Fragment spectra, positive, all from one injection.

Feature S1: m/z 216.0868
[70.066, 49] (C4H8N+ (loss of C5H6O5))
[71.086, 7] (C5H11+ (loss of C4H3NO5))
[72.081, 63] (C4H10N+ (loss of C5H4O5))
[83.050, 43] (C5H7O+ (loss of C4H7NO4))
[84.045, 25] (C4H6NO+ (loss of C5H8O4))
[86.097, 100] (C5H12N+ (loss of C4H2O5))
[88.113, 33]
[91.055, 33] (C7H7+ (loss of C2H7NO5))
[99.045, 8] (C5H7O2+ (loss of C4H7NO3))
[103.055, 12] (C8H7+ (loss of CH7NO5))
[107.050, 9] (C7H7O+ (loss of C2H7NO4))
[116.071, 14] (C5H10NO2+ (loss of C4H4O3))
[118.087, 9] (C5H12NO2+ (loss of C4H2O3))
[127.073, 12]
[130.050, 15] (C5H8NO3+ (loss of C4H6O2))
[130.065, 14]
[131.049, 8]
[135.092, 9]
[139.073, 13]
[143.034, 13] (C6H7O4+ (loss of C3H7NO))
[146.118, 71]
[157.040, 10]
[157.133, 11]
[158.060, 44]
[171.148, 9]
[199.080, 20]
[199.096, 13]
[200.128, 31]
Ion C9H14NO5+, likely [M+H]+ of C9H13NO5; structure open. Retention time: 7.8 min.

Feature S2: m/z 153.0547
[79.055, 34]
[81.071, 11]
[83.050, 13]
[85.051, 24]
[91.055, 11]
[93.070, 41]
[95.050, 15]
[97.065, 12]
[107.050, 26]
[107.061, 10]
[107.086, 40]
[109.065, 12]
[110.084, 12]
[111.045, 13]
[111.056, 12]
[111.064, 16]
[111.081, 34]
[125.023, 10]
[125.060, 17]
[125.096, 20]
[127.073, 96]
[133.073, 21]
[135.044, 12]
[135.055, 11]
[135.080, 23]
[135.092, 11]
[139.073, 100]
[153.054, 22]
Ion formula C8H9O3+; adduct and structure open. Retention time: 7.6 min.

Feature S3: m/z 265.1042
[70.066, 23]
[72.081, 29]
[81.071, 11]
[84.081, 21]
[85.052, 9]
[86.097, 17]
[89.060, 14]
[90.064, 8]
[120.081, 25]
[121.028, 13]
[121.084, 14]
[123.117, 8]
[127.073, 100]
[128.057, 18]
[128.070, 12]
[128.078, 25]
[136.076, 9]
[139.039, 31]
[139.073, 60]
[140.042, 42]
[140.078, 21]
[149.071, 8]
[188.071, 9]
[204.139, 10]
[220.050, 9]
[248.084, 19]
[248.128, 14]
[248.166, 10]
By mass alone: 139.039 C7H7O3+, 123.117 C9H15+, 89.060 C4H9O2+, 81.071 C6H9+, 72.081 C4H10N+. Retention time: 7.9 min.

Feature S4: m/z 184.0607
[70.066, 11] (C4H8N+ (loss of C4H2O4))
[81.070, 15] (C6H9+ (loss of C2HNO4))
[84.045, 52] (C4H6NO+ (loss of C4H4O3))
[86.097, 37]
[87.100, 35]
[96.081, 15] (C6H10N+ (loss of C2O4))
[98.061, 28] (C5H8NO+ (loss of C3H2O3))
[100.040, 20] (C4H6NO2+ (loss of C4H4O2))
[112.076, 10] (C6H10NO+ (loss of C2O3))
[114.055, 14] (C5H8NO2+ (loss of C3H2O2))
[116.071, 40]
[122.060, 16] (C7H8NO+ (loss of CH2O3))
[124.076, 20]
[126.055, 68] (C6H8NO2+ (loss of C2H2O2))
[126.091, 9]
[127.073, 11]
[138.055, 13] (C7H8NO2+ (loss of CH2O2))
[140.071, 21] (C7H10NO2+ (loss of CO2))
[140.106, 10]
[140.143, 14]
[144.066, 16]
[145.018, 17]
[148.004, 17]
[154.086, 18]
[163.028, 28]
[168.066, 17]
[168.081, 25]
[168.102, 100]
Ion formula C8H10NO4+; adduct and structure open. A better scan would help confirm this. Retention time: 7.7 min.

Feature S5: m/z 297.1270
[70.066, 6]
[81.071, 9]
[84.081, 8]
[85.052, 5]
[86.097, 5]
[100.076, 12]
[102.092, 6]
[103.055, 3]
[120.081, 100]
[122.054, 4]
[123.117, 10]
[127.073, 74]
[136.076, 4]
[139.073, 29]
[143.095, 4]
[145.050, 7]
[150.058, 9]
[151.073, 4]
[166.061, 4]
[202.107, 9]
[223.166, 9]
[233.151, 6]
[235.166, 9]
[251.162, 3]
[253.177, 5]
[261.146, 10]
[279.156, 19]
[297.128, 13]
Ion C14H21N2O3S+, likely [M+H]+ of C14H20N2O3S; structure open. Retention time: 7.8 min.

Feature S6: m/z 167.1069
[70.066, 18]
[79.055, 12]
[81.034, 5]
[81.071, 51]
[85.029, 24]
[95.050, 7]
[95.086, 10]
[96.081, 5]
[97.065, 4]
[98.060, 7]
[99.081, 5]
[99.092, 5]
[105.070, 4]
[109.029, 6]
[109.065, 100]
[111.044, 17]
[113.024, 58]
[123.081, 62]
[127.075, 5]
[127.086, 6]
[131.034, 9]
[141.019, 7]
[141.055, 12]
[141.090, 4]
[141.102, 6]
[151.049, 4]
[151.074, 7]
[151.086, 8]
Precursor loses C4H8 to 111.044. By mass alone: 127.086 C6H11N2O+, 123.081 C8H11O+, 111.044 C6H7O2+, 109.065 C7H9O+, 109.029 C6H5O2+, 98.060 C5H8NO+, 95.086 C7H11+, 95.050 C6H7O+, 85.029 C4H5O2+, 81.071 C6H9+, 79.055 C6H7+. Retention time: 7.8 min.

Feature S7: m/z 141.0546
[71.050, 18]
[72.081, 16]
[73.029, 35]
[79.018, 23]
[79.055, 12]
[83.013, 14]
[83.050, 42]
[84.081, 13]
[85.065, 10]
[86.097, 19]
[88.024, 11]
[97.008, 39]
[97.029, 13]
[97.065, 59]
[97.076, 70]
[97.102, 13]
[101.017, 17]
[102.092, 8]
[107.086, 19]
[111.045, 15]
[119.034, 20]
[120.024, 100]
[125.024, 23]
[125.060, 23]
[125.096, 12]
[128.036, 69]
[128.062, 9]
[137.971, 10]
Precursor loses CH2O to 111.045, CO2 to 97.065. By mass alone: 125.060 C7H9O2+, 125.024 C6H5O3+, 111.045 C6H7O2+, 97.065 C6H9O+, 97.029 C5H5O2+, 85.065 C5H9O+, 83.050 C5H7O+, 83.013 C4H3O2+, 79.055 C6H7+, 79.018 C5H3O+, 73.029 C3H5O2+, 71.050 C4H7O+. Retention time: 7.9 min.

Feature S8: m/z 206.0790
[84.960, 5]
[86.097, 7] (C5H12N+ (loss of C4HNaO3))
[91.055, 7] (C7H7+ (loss of C2H6NNaO3))
[105.070, 6] (C8H9+ (loss of CH4NNaO3))
[106.074, 7]
[107.050, 5] (C7H7O+ (loss of C2H6NNaO2))
[110.061, 7] (C6H8NO+ (loss of C3H5NaO2))
[110.072, 12]
[119.086, 13] (C9H11+ (loss of H2NNaO3))
[120.081, 18] (C8H10N+ (loss of CH3NaO3))
[127.073, 24]
[134.060, 5] (C8H8NO+ (loss of CH5NaO2))
[134.069, 7]
[136.076, 13] (C8H10NO+ (loss of CH3NaO2))
[139.073, 55] (C6H12NaO2+ (loss of C3HNO))
[148.075, 5] (C9H10NO+ (loss of H3NaO2))
[149.060, 12] (C9H9O2+ (loss of H4NNaO))
[151.073, 9] (C7H12NaO2+ (loss of C2HNO))
[162.055, 5]
[162.091, 6]
[164.071, 100] (C9H10NO2+ (loss of H3NaO))
[166.086, 6] (C9H12NO2+ (loss of HNaO))
[181.073, 5]
[190.032, 8]
[190.050, 5]
[190.086, 9]
[190.123, 10]
[190.159, 16]
Ion formula probably C9H13NNaO3+. Retention time: 7.9 min.

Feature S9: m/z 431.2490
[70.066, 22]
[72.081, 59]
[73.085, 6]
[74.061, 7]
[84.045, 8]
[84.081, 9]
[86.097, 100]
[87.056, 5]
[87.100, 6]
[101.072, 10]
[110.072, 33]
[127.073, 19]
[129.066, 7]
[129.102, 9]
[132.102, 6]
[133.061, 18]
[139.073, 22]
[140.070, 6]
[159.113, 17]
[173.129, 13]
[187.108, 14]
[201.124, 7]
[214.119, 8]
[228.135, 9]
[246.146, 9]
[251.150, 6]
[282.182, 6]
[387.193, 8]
By mass alone: 173.129 C8H17N2O2+, 159.113 C7H15N2O2+, 129.102 C6H13N2O+, 129.066 C5H9N2O2+, 110.072 C5H8N3+, 101.072 C4H9N2O+, 87.056 C3H7N2O+, 86.097 C5H12N+, 84.081 C5H10N+, 84.045 C4H6NO+, 72.081 C4H10N+, 70.066 C4H8N+. Retention time: 7.5 min.

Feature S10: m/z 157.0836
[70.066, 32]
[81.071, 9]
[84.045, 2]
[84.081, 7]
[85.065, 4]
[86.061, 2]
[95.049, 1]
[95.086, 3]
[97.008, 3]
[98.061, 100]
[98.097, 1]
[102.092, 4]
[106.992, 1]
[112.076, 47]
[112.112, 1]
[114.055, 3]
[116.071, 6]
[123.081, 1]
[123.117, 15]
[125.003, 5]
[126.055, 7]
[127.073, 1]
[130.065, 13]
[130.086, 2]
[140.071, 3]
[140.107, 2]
By mass alone: 126.055 C6H8NO2+, 116.071 C5H10NO2+, 112.076 C6H10NO+, 98.061 C5H8NO+, 84.081 C5H10N+. Retention time: 7.6 min.

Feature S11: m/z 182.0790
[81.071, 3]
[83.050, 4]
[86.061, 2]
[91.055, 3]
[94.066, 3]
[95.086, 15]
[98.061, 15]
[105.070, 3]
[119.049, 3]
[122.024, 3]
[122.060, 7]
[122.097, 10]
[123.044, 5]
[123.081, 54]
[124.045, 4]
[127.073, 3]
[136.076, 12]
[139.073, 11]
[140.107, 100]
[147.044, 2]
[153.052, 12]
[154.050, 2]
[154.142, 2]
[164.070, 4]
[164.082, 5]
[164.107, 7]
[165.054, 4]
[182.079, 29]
Ion formula probably C7H13NNaO3+. A better scan would help confirm this. Some main peaks are unassigned, so the spectrum may be mixed. Retention time: 7.6 min.

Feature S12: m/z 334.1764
[70.066, 100] (C4H8N+)
[71.069, 29]
[72.082, 3]
[81.071, 5] (C6H9+)
[84.081, 6] (C5H10N+)
[86.097, 7] (C5H12N+)
[102.092, 6] (C5H12NO+)
[116.071, 5] (C5H10NO2+)
[120.081, 13] (C8H10N+)
[121.085, 8]
[123.117, 6] (C9H15+)
[127.073, 9]
[139.073, 6]
[141.102, 15] (C7H13N2O+ (loss of C10H11NO3))
[142.106, 10]
[143.094, 3]
[145.050, 3]
[169.097, 9] (C8H13N2O2+ (loss of C9H11NO2))
[170.101, 8]
[187.108, 13] (C8H15N2O3+ (loss of C9H9NO))
[188.111, 11]
[193.139, 3]
[202.108, 6] (C9H16NO4+ (loss of C8H8N2))
[218.138, 3]
[246.131, 3]
[263.139, 8] (C14H19N2O3+ (loss of C3H5NO))
[264.142, 32]
[271.106, 3]
Ion C17H24N3O4+, likely [M+H]+ of C17H23N3O4; structure open. A better scan would help confirm this. Retention time: 7.8 min.
Ranked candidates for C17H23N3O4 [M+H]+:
- Ala-Pro-Phe, CC(N)C(=O)N1CCCC1C(=O)NC(Cc1ccccc1)C(=O)O, p=0.10
- other, p=0.90

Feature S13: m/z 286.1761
[70.066, 100] (C4H8N+)
[71.069, 8]
[72.081, 17] (C4H10N+)
[81.034, 10] (C5H5O+)
[83.050, 12] (C5H7O+)
[84.081, 16] (C5H10N+)
[86.097, 49] (C5H12N+)
[95.050, 19] (C6H7O+ (loss of C7H17N3O3))
[105.070, 9] (C8H9+ (loss of C5H15N3O4))
[111.044, 15] (C6H7O2+ (loss of C7H17N3O2))
[112.087, 14] (C5H10N3+ (loss of C8H14O4))
[114.055, 11] (C5H8NO2+ (loss of C8H16N2O2))
[116.071, 34] (C5H10NO2+ (loss of C8H14N2O2))
[126.091, 18] (C7H12NO+ (loss of C6H12N2O3))
[127.073, 11]
[127.087, 13] (C6H11N2O+ (loss of C7H13NO3))
[134.060, 8] (C8H8NO+ (loss of C5H16N2O3))
[138.055, 16] (C7H8NO2+ (loss of C6H16N2O2))
[145.065, 13] (C10H9O+ (loss of C3H15N3O3))
[147.080, 11] (C10H11O+ (loss of C3H13N3O3))
[148.076, 15] (C9H10NO+ (loss of C4H14N2O3))
[156.113, 12] (C7H14N3O+ (loss of C6H10O3))
[158.093, 16] (C6H12N3O2+ (loss of C7H12O2))
[175.119, 75]
[210.091, 17]
[228.102, 18]
[270.112, 53]
[271.176, 19]
Ion C13H24N3O4+, likely [M+H]+ of C13H23N3O4; structure open. A better scan would help confirm this. Retention time: 7.5 min.

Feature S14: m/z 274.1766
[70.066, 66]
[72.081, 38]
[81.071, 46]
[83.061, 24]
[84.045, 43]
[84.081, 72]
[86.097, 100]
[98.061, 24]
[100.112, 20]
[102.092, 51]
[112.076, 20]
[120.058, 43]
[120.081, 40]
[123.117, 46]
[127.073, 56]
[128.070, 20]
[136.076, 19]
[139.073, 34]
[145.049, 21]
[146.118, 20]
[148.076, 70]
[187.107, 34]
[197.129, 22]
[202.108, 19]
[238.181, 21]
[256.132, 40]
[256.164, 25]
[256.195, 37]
Ranked ion formulas (unconfirmed): C12H24N3O4+ 0.67. Top candidate: [M+H]+ of C12H23N3O4. Assuming C12H24N3O4+: peaks explained: 202.108 C9H16NO4+, 197.129 C10H17N2O2+, 187.107 C8H15N2O3+, 148.076 C9H10NO+, 146.118 C7H16NO2+, 145.049 C6H9O4+, 136.076 C8H10NO+, 128.070 C6H10NO2+, 123.117 C9H15+, 120.081 C8H10N+, 112.076 C6H10NO+, 102.092 C5H12NO+, 100.112 C6H14N+, 98.061 C5H8NO+, 86.097 C5H12N+, 84.081 C5H10N+, 84.045 C4H6NO+, 83.061 C4H7N2+, 81.071 C6H9+, 72.081 C4H10N+, 70.066 C4H8N+. Retention time: 7.7 min.

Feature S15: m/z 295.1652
[86.097, 100] (C5H12N+)
[91.055, 3]
[119.049, 4]
[120.081, 2]
[121.084, 1]
[123.044, 1]
[127.073, 3]
[136.076, 31] (C8H10NO+ (loss of C7H13NO3))
[139.073, 2]
[147.044, 1]
[165.055, 6] (C9H9O3+ (loss of C6H14N2O))
[167.090, 1]
[182.081, 13] (C9H12NO3+ (loss of C6H11NO))
[249.160, 2]
[295.164, 5] (precursor)
[M+H]+ of C15H22N2O4; a weak lead is H-Leu-Tyr-OH, CC(C)CC(N)C(=O)NC(Cc1ccc(O)cc1)C(=O)O or something close to it. Likely class: Carboxylic acids and derivatives. Retention time: 7.5 min.
Ranked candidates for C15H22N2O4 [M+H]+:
- H-Leu-Tyr-OH, CC(C)CC(N)C(=O)NC(Cc1ccc(O)cc1)C(=O)O, p=0.65
- Ile-Tyr, CCC(C)C(N)C(=O)NC(Cc1ccc(O)cc1)C(=O)O, p=0.11
- other, p=0.24

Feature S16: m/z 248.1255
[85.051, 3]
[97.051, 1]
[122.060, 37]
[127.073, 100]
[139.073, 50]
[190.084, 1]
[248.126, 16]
Ranked ion formulas (unconfirmed): C12H19NNaO3+ 0.10. By mass alone: 122.060 C7H8NO+. Retention time: 7.4 min.

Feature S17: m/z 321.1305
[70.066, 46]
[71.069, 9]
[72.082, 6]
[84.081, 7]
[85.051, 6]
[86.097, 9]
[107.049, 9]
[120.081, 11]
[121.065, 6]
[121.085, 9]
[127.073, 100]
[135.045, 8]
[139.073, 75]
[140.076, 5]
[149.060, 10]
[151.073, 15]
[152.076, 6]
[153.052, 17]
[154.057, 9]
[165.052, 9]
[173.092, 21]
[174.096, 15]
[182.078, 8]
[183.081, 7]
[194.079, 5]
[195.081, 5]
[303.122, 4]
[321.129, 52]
By mass alone: 173.092 C7H13N2O3+, 121.065 C8H9O+, 120.081 C8H10N+, 107.049 C7H7O+, 86.097 C5H12N+, 84.081 C5H10N+. Retention time: 7.5 min.

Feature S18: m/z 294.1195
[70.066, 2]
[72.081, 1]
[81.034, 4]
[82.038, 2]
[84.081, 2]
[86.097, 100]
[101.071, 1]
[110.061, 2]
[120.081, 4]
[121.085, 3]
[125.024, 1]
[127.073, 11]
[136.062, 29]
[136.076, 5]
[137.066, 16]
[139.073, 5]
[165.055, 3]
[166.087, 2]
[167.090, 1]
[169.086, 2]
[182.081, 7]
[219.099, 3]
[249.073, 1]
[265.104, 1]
Ranked ion formulas (unconfirmed): C12H16N5O4+ 0.88. Top candidate: [M+H]+ of C12H15N5O4. Assuming C12H16N5O4+: fragments: 182.081 C9H12NO3+, 136.076 C8H10NO+, 136.062 C5H6N5+, 120.081 C8H10N+, 86.097 C5H12N+. Retention time: 7.5 min.

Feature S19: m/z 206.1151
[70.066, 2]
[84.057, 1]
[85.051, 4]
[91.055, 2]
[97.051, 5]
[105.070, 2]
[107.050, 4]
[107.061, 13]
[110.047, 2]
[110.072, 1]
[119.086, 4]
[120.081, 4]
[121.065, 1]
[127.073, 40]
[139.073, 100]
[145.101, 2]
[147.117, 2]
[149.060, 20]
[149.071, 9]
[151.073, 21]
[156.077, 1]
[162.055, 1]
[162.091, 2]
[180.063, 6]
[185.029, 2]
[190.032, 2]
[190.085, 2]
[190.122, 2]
Ion formula probably C8H12N7+. Retention time: 7.4 min.

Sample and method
Organism listed for the study: Streptomyces
Instrument: Q Exactive
This injection: extract: methanol
Study: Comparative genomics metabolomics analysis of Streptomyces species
Keywords: Clavulanic acid, Streptomyces, Microbial metabolomics
Repository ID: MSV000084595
